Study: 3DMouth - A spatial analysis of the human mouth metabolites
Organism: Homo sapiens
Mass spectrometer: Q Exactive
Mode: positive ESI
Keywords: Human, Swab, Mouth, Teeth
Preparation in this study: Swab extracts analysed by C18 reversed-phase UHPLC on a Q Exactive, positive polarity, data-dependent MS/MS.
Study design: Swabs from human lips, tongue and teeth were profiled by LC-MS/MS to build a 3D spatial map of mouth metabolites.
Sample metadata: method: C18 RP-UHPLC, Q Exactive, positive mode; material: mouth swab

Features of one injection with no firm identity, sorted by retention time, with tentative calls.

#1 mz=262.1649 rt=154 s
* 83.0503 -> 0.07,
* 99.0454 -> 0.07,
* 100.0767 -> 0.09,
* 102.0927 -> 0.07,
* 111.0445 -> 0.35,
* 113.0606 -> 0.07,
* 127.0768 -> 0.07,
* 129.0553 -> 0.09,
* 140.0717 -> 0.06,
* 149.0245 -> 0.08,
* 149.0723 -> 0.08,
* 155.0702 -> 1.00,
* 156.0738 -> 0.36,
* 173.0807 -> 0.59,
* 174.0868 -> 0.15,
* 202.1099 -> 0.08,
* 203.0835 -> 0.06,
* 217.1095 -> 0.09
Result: Best ion formula, uncertain: C12H24NO5+. A better scan would help confirm this. Some main peaks are unassigned, so the spectrum may be mixed.

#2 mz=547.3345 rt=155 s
* 87.0446 -> 0.15 C4H7O2+,
* 89.0602 -> 1.00 C4H9O2+ (piece *CCOCCO),
* 90.0643 -> 0.05,
* 131.0716 -> 0.05 C6H11O3+,
* 133.0859 -> 0.55,
* 134.0909 -> 0.02,
* 177.1122 -> 0.13 C8H17O4+ (piece *CCOCCOCCOCCO),
* 182.1931 -> 0.07
Result: Likely dodecaethylene glycol, OCCOCCOCCOCCOCCOCCOCCOCCOCCOCCOCCOCCO (C24H50O13, [M+H]+).
Candidates for C24H50O13 [M+H]+, with the chance of each: dodecaethylene glycol, OCCOCCOCCOCCOCCOCCOCCOCCOCCOCCOCCOCCO (0.84) | other (0.16)

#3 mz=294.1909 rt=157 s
* 87.0452 -> 0.12 C4H7O2+,
* 100.0761 -> 0.23,
* 103.0762 -> 0.10 C5H11O2+ (C8H17NO4 lost),
* 111.0445 -> 0.30 C6H7O2+ (C7H21NO4 lost),
* 115.0768 -> 0.18,
* 123.0929 -> 0.11,
* 123.1178 -> 0.10 C9H15+ (C4H13NO6 lost),
* 129.0561 -> 0.14,
* 143.0722 -> 0.18,
* 155.0722 -> 0.18,
* 161.0816 -> 0.28 C7H13O4+ (C6H15NO2 lost),
* 173.0814 -> 0.19,
* 187.0965 -> 0.24,
* 217.1101 -> 0.49,
* 218.1123 -> 0.10,
* 249.1372 -> 0.15,
* 251.1500 -> 1.00 C11H23O6+ (C2H5N lost),
* 294.1942 -> 0.07 precursor
Result: Best ion formula, uncertain: C13H28NO6+. A better scan would help confirm this.
